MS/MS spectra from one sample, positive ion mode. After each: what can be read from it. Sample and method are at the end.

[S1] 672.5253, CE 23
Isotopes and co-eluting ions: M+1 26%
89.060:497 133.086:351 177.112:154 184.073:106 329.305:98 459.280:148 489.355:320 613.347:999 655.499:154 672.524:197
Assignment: Ion C34H74NO11+, likely [M+NH4]+ of C34H70O11; structure open. Likely class: Organooxygen compounds. It comes off at 4.9 min.
Structure candidates for C34H70O11 [M+NH4]+, most likely first: CCCCCCCCCCCCCCOCCOCCOCCOCCOCCOCCOCCOCCOCCOCCO 0.44; not listed 0.56
Peaks: 89.060 C4H9O2+; 133.086 C6H13O3+; 177.112 C8H17O4+; 184.073 C9H12O4+•; 329.305 C20H41O3+; 459.280 C20H43O11+; 655.499 C34H71O11+ loss of NH3; 672.524 C34H74NO11+ precursor

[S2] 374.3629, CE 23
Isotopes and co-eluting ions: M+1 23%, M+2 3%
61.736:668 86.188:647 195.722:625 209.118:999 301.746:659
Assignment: Best ion formula, uncertain: C22H48NO3+. A better scan would help confirm this. Much of the strong signal is not assigned to this ion. It comes off at 5.1 min.

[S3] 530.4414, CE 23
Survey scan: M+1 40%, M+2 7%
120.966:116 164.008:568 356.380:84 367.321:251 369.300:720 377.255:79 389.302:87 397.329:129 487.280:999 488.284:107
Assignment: Ion formula C30H60NO6+; adduct and structure open. It comes off at 5.1 min.

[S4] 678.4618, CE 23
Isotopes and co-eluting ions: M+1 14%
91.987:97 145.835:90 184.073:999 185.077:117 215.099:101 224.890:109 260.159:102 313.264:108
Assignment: A weak lead: PS O-29:2, C35H66NO9P, [M+H]+. What was isolated is the M+2 isotope of that ion. It comes off at 5.0 min.

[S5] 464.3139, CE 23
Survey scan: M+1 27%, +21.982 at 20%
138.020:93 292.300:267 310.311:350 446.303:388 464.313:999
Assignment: Probably LPE O-18:2, C23H46NO6P, as [M+H]+. It comes off at 5.0 min.
Peaks: 292.300 C20H38N+; 446.303 C23H45NO5P+ loss of H2O; 464.313 C23H47NO6P+ precursor

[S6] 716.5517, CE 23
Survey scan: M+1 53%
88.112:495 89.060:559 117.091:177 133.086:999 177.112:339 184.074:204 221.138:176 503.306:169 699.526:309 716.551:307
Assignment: Best ion formula, uncertain: C36H78NO12+. It comes off at 4.9 min.
Peaks: 89.060 C4H9O2+; 117.091 C6H13O2+; 133.086 C6H13O3+; 177.112 C8H17O4+; 184.074 C9H12O4+•; 221.138 C10H21O5+; 503.306 C22H47O12+; 699.526 C36H75O12+ loss of NH3; 716.551 C36H78NO12+ precursor

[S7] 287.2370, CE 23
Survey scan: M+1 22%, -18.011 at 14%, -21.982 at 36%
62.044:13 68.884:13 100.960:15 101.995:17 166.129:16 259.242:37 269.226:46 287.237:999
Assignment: Ion C20H31O+, likely [M+H]+ of C20H30O; structure open. It comes off at 4.9 min.
Structure candidates for C20H32O2 [M+H-H2O]+, most likely first: Drostanolone, CC1CC2(C)C(CCC3C4CCC(O)C4(C)CCC32)CC1=O 0.17; not listed 0.83
Peaks: 259.242 C19H31+ loss of CO; 269.226 C20H29+ loss of H2O; 287.237 C20H31O+ precursor

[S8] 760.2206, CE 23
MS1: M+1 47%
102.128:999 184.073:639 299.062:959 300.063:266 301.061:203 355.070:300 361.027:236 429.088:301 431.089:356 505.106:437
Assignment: No formula scored well. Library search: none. It comes off at 5.1 min.

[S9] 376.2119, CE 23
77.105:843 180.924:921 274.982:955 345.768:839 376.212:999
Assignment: Best ion formula, uncertain: C21H30NO5+. A better scan would help confirm this. The spectrum may be mixed. It comes off at 5.0 min.

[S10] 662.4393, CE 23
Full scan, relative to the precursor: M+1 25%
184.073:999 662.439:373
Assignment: Best ion formula, uncertain: C34H65NO9P+. It comes off at 5.0 min.
Peaks: 184.073 C5H15NO4P+; 662.439 C34H65NO9P+ precursor

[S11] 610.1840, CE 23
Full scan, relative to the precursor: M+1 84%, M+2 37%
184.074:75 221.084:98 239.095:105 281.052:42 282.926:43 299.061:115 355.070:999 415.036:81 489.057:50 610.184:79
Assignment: Reads as siloxane background ion. It comes off at 5.1 min.

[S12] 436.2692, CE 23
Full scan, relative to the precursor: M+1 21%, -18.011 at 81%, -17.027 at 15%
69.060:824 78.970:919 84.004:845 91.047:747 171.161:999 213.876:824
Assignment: Best ion formula, uncertain: C24H38NO6+. Much of the strong signal is not assigned to this ion. It comes off at 5.0 min.

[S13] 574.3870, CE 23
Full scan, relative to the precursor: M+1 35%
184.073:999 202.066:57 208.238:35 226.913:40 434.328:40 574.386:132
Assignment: Ion C30H57NO7P+, likely [M+H]+ of C30H56NO7P; structure open. Likely class: Glycerophospholipids. It comes off at 5.1 min.
Peaks: 184.073 C5H15NO4P+; 202.066 C15H8N+; 574.386 C30H57NO7P+ precursor

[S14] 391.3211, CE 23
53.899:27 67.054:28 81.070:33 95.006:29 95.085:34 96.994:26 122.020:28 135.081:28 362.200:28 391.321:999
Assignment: Best ion formula, uncertain: C25H43O3+. A better scan would help confirm this. The spectrum may be mixed. It comes off at 5.0 min.
Structure candidates for C25H42O3 [M+H]+, most likely first: 4-hydroxy-3-icos-19-en-11-ynyl-5-methyloxolan-2-one, C=CCCCCCCC#CCCCCCCCCCCC1C(=O)OC(C)C1O 0.10; not listed 0.90
Peaks: 67.054 C5H7+; 81.070 C6H9+; 95.085 C7H11+; 135.081 C9H11O+; 391.321 C25H43O3+ precursor

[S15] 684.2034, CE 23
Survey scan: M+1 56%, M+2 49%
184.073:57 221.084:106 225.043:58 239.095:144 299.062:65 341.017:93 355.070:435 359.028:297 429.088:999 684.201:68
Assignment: Reads as siloxane background ion. It comes off at 4.9 min.

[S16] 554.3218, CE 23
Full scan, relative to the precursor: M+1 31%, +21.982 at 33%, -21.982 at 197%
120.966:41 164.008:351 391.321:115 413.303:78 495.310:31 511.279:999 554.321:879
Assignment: Probably PE O-22:3, C27H50NO7P, as [M+Na]+. It comes off at 5.0 min.
Peaks: 164.008 C2H8NNaO4P+; 391.321 C25H43O3+; 511.279 C25H45NaO7P+ loss of C2H5N; 554.321 C27H50NNaO7P+ precursor

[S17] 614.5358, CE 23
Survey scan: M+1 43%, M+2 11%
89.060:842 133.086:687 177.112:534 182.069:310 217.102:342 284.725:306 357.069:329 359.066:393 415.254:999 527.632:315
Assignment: Ion formula C36H72NO6+; adduct and structure open. A better scan would help confirm this. Much of the strong signal is not assigned to this ion. It comes off at 5.0 min.

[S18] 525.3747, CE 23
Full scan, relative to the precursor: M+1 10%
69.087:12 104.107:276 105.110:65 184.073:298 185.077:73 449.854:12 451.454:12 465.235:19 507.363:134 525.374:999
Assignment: Ion formula C26H55NO7P+; adduct and structure open. Likely class: Glycerophospholipids. What was isolated is the M+1 isotope of that ion. It comes off at 5.1 min.

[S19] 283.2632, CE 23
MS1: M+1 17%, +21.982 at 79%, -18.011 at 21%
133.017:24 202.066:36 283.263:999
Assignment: Ion formula C18H35O2+; adduct and structure open. Possibly formed in the source. It comes off at 4.9 min.

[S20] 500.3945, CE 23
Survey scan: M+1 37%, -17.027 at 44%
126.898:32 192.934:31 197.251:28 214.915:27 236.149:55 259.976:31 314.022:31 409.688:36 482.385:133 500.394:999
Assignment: Best ion formula, uncertain: C28H54NO6+. It comes off at 5.0 min.

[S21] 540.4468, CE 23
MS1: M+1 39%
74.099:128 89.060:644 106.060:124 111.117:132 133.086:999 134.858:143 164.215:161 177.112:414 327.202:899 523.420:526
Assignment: Tentatively CCCCCCCCCCCCCCOCCOCCOCCOCCOCCOCCOCCO or a related isomer (C28H58O8, [M+NH4]+). Likely class: Organooxygen compounds. It comes off at 5.0 min.
Structure candidates for C28H58O8 [M+NH4]+, most likely first: CCCCCCCCCCCCCCOCCOCCOCCOCCOCCOCCOCCO 0.35; not listed 0.65
Peaks: 111.117 C8H15+; 327.202 C14H31O8+; 523.420 C28H59O8+ loss of NH3

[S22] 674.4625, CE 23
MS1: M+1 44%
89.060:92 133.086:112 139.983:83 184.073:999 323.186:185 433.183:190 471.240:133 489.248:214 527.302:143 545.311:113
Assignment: No formula scored well. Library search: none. It comes off at 5.0 min.

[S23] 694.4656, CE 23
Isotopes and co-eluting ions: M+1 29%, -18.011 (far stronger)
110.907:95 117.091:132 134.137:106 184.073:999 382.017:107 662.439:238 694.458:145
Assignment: A weak lead: PS 29:0, C35H68NO10P, [M+H]+. It comes off at 5.0 min.
Peaks: 117.091 C6H13O2+; 184.073 C5H15NO4P+; 662.439 C34H65NO9P+ loss of CH4O; 694.458 C35H69NO10P+ precursor

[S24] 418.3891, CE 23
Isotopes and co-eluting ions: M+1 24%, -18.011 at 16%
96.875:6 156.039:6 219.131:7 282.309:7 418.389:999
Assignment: Best ion formula, uncertain: C24H52NO4+. Another ion of the same compound would help confirm this. It comes off at 4.9 min.

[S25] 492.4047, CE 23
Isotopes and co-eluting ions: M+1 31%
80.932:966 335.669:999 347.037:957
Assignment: Best ion formula, uncertain: C30H54NO4+. A better scan would help confirm this. Much of the strong signal is not assigned to this ion. It comes off at 4.9 min.

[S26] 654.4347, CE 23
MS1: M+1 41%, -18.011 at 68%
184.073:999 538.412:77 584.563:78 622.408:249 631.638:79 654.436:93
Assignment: Precursor loses CH4O to 622.408. Ranked ion formulas (unconfirmed): C32H65NO10P+ (score 0.49, explains 76%). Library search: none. It comes off at 5.0 min.

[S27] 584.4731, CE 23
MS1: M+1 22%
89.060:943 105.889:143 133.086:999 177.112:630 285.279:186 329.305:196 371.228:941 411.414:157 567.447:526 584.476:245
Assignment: Ion C30H66NO9+, likely [M+NH4]+ of C30H62O9; structure open. It comes off at 5.0 min.
Structure candidates for C30H62O9 [M+NH4]+, most likely first: CCCCCCCCCCCCCCOCCOCCOCCOCCOCCOCCOCCOCCO 0.43; CCCCCCCCCCCCC(C)OCCOCCOCCOCCOCCOCCOCCOCCO (in silico) 0.05; not listed 0.52
Peaks: 89.060 C4H9O2+; 133.086 C6H13O3+; 177.112 C8H17O4+; 285.279 C18H37O2+; 371.228 C16H35O9+; 567.447 C30H63O9+ loss of NH3; 584.476 C30H66NO9+ precursor

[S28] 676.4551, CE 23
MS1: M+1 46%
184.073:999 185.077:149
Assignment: Best ion formula, uncertain: C35H67NO9P+. It comes off at 4.9 min.
Peaks: 184.073 C5H15NO4P+

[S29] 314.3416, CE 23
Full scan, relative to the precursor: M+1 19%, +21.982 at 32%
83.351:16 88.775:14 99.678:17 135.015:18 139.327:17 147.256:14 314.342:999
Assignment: Ion formula C20H44NO+; adduct and structure open. A better scan would help confirm this. It comes off at 4.9 min.

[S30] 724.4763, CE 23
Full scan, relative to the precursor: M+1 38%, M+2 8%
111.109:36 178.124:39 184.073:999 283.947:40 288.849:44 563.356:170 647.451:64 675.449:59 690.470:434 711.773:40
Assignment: Ranked ion formulas (unconfirmed): C36H71NO11P+ (score 0.78, explains 65%); C41H67NNaO8+ (score 0.11, explains 65%); C38H71KNO9+ (score 0.10, explains 65%). Top candidate: [M+H]+ of C36H70NO11P. Assuming C36H71NO11P+: main product ions: 563.356 C25H56O11P+, 184.073 C5H15NO4P+. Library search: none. It comes off at 5.0 min.

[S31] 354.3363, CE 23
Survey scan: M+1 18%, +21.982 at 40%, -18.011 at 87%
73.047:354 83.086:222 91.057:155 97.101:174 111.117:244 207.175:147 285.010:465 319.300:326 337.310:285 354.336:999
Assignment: Ion formula C22H44NO2+; adduct and structure open. It comes off at 5.1 min.

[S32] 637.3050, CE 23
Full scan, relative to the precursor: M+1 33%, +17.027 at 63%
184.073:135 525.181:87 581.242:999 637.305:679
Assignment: Precursor loses C4H8 to 581.242. Ranked ion formulas (unconfirmed): C28H46N4NaO11+ (score 0.26, explains 90%); C29H49O15+ (score 0.15, explains 85%). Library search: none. It comes off at 5.1 min.

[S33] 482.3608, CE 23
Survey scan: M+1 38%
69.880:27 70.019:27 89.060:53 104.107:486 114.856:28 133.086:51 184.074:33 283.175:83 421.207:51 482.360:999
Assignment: A weak lead: LPC O-16:0, C24H52NO6P, [M+H]+. It comes off at 4.9 min.
Peaks: 104.107 C5H14NO+; 184.074 C5H15NO4P+; 482.360 C24H53NO6P+ precursor

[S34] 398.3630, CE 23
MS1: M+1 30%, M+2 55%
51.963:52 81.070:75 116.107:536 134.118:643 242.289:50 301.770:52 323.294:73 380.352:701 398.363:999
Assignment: A weak lead: FA 18:1 amide of diisopropanolamine, C24H47NO3, [M+H]+. It comes off at 5.1 min.
Peaks: 81.070 C6H9+; 116.107 C6H14NO+; 134.118 C6H16NO2+; 323.294 C21H39O2+ loss of C3H9NO; 380.352 C24H46NO2+ loss of H2O; 398.363 C24H48NO3+ precursor

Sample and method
Sample origin: Homo sapiens
Acquired on: Thermo Orbitrap Exploris 240
Treatment: HCMV infection (TB40/E-GFP)
Time: 72 hours post infection
Material: cultured fibroblast cells
Strain: HFF-hTERT fibroblasts
Sample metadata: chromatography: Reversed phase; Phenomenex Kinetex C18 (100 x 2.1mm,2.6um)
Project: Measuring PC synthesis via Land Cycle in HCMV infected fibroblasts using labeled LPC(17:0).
